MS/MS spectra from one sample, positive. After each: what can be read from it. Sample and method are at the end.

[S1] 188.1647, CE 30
large [>15%] | 125.0963 [C8H13O+ loss of C2H9NO], 142.1592 [C9H20N+ loss of CH2O2], 170.1177, 188.1647 [precursor]
small [<15%] | 57.0702 [C4H9+ loss of C6H13NO2], 67.0544 [C5H7+ loss of C5H15NO2], 79.0543 [C6H7+ loss of C4H15NO2], 83.0856 [C6H11+ loss of C4H11NO2], 86.0965 [C5H12N+ loss of C5H10O2], 97.1013 [C7H13+ loss of C3H9NO2], 100.1121 [C6H14N+ loss of C4H8O2], 107.0856 [C8H11+ loss of C2H11NO2], 124.1123 [C8H14N+ loss of C2H8O2], 132.1021 [C6H14NO2+ loss of C4H8], 135.0806, 142.1228 [C8H16NO+ loss of C2H6O], 152.1073, 153.0912
Call: Ion C10H22NO2+, likely [M+H]+ of C10H21NO2; structure open. The spectrum may be mixed. Elutes at 4.1 min.

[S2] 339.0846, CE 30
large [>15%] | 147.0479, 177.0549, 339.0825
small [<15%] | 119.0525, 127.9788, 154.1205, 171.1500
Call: The ion is C14H20KO7+. Another ion of the same compound would help confirm this. Elutes at 4.2 min.

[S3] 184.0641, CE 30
large [>15%] | 104.1071 [C5H14NO+ loss of SO3], 184.0639 [precursor]
small [<15%] | 86.0966 [C5H12N+ loss of H2O4S], 166.0502
Call: Best ion formula, uncertain: C5H14NO4S+. Elutes at 4.2 min.
Chance of each structure for C5H13NO4S [M+H]+: choline sulfate, C[N+](C)(C)CCOS(=O)(=O)[O-]: 0.27; CCCNCCOS(=O)(=O)O (in silico): 0.09; not listed: 0.64

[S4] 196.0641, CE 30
large [>15%] | 196.0644 [precursor]
small [<15%] | 81.0699 [C6H9+ loss of H5NO4S], 84.0446 [C4H6NO+ loss of C2H8O3S], 95.0857
Call: Best ion formula, uncertain: C6H14NO4S+. This scan alone may not settle the call. The spectrum may be mixed. Elutes at 4.2 min.

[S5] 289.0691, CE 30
large [>15%] | 95.0130 [C5H3O2+ loss of C5H15KO5], 113.0235 [C5H5O3+ loss of C5H13KO4], 127.0391 [C6H7O3+ loss of C4H11KO4], 141.0186 [C6H5O4+ loss of C4H13KO3], 271.0435
small [<15%] | 85.0283 [C4H5O2+], 163.0384 [C9H7O3+ loss of CH11KO4], 177.0403 [C6H9O6+ loss of C4H9KO], 183.0285, 243.0496, 253.0333
Call: Ion C10H18KO7+, likely [M+K]+ of C10H18O7; structure open. Another ion of the same compound would help confirm this. Elutes at 4.4 min.

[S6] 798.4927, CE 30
large [>15%] | 184.0736 [C5H15NO4P+]
small [<15%] | 86.0966 [C5H12N+], 125.0000 [C2H6O4P+], 798.4918 [precursor]
Call: Best ion formula, uncertain: C42H73NO11P+. Class: Glycerophospholipids. Elutes at 4.4 min.

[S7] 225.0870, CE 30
large [>15%] | 161.0710 [C9H9N2O+ loss of CH2O2 + H2O], 175.0391, 207.0668, 207.0770 [C10H11N2O3+ loss of H2O], 225.0874 [precursor]
small [<15%] | 99.0440 [C5H7O2+ loss of C5H6N2O2], 119.0495 [C8H7O+ loss of C2H6N2O3], 147.0442 [C9H7O2+ loss of CH6N2O2], 149.0964, 161.0963, 179.0822 [C9H11N2O2+ loss of CH2O2], 189.0653 [C10H9N2O2+ loss of 2 H2O], 192.0416 [C10H8O4+•]
Call: Ion C10H13N2O4+, likely [M+H]+ of C10H12N2O4; structure open. The spectrum may be mixed. Elutes at 4.2 min.
Chance of each structure for C10H12N2O4 [M+H]+: 3-[5-(2-carboxyethyl)pyrazin-2-yl]propanoic acid, O=C(O)CCc1cnc(CCC(=O)O)cn1: 0.35; not listed: 0.65

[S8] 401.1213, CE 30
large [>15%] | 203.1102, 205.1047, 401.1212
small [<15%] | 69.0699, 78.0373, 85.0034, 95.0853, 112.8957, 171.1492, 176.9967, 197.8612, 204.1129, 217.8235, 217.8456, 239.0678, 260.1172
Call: Best ion formula, uncertain: C19H22NaO8+. This scan alone may not settle the call. Elutes at 4.2 min.

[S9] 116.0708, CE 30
large [>15%] | 70.0653 [C4H8N+ loss of CH2O2], 116.0707 [precursor]
small [<15%] | 74.0964
Call: Ion C5H10NO2+, likely [M+H]+ of C5H9NO2; structure open. Class: Carboxylic acids and derivatives. Elutes at 4.3 min.
Chance of each structure for C5H9NO2 [M+H]+: Proline, O=C(O)C1CCCN1: 0.41; not listed: 0.59

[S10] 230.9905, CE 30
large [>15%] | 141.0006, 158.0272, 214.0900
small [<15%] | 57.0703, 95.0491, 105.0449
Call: Best ion formula, uncertain: C6H8KO7+. Another ion of the same compound would help confirm this. Much of the strong signal is not assigned to this ion. The spectrum may be mixed. Elutes at 4.2 min.

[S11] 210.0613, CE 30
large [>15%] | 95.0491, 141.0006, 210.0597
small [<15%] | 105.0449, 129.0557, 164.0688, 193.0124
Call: Best ion formula, uncertain: C6H12NO7+. This scan alone may not settle the call. Elutes at 4.2 min.

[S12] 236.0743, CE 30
large [>15%] | 69.0702 [C5H9+ loss of C7H5NO2S], 115.0756 [C6H11O2+ loss of C6H3NS], 219.0481 [C12H11O2S+ loss of NH3]
small [<15%] | 97.0649 [C6H9O+ loss of C6H5NOS], 141.0006 [C6H5O2S+ from *S(=O)(=O)c1ccccc1]
Call: Likely Diphenylsulfone, O=S(=O)(c1ccccc1)c1ccccc1 (C12H10O2S, [M+NH4]+). Elutes at 4.3 min.
Chance of each structure for C12H10O2S [M+NH4]+: Diphenylsulfone, O=S(=O)(c1ccccc1)c1ccccc1: 0.86; not listed: 0.14

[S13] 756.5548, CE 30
large [>15%] | 184.0735 [C5H15NO4P+]
small [<15%] | 86.0965 [C5H12N+], 756.5543 [precursor]
Call: Ion C42H79NO8P+, likely [M+H]+ of C42H78NO8P; structure open. Elutes at 4.4 min.

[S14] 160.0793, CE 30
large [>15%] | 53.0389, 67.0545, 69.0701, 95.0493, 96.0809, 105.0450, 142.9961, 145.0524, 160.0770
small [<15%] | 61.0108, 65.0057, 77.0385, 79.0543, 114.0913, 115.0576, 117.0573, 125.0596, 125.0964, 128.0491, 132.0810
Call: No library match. No formula scored well. Losses from the precursor: CH3NO to 115.0576. Low-mass fragments fit 96.0809 C6H10N+, 69.0701 C5H9+, 67.0545 C5H7+, 53.0389 C4H5+. Elutes at 4.0 min.

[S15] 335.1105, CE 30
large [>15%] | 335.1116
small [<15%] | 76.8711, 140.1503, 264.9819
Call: The ion is C12H24KO8+. Another ion of the same compound would help confirm this. Elutes at 4.1 min.

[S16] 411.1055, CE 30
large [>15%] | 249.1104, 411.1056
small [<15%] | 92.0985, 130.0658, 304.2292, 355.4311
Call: The ion is C17H24KO9+. Another ion of the same compound would help confirm this. Elutes at 4.2 min.

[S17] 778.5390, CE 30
large [>15%] | 184.0736
small [<15%] | 86.0966 [C5H12N+], 125.0000, 778.5390 [precursor]
Call: Best ion formula, uncertain: C42H78NNaO8P+. Another ion of the same compound would help confirm this. Elutes at 4.4 min.

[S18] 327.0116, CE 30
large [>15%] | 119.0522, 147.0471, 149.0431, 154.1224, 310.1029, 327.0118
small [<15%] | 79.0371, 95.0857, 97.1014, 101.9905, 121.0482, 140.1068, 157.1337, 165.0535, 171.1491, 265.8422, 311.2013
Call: The ion is C11H12KO9+. Another ion of the same compound would help confirm this. Elutes at 4.1 min.

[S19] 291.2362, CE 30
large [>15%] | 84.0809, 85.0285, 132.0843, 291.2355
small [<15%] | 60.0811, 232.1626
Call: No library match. No formula scored well. Low-mass fragments fit 85.0285 C4H5O2+, 84.0809 C5H10N+, 60.0811 C3H10N+. The spectrum may be mixed. Elutes at 4.4 min.

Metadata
Source: Arabidopsis thaliana
Acquired on: Thermo Q Exactive HF hybrid Orbitrap
Material: plant tissue
Method: HILIC amide, positive mode
Title: Arabidopsis Nit1 knockout metabolomics
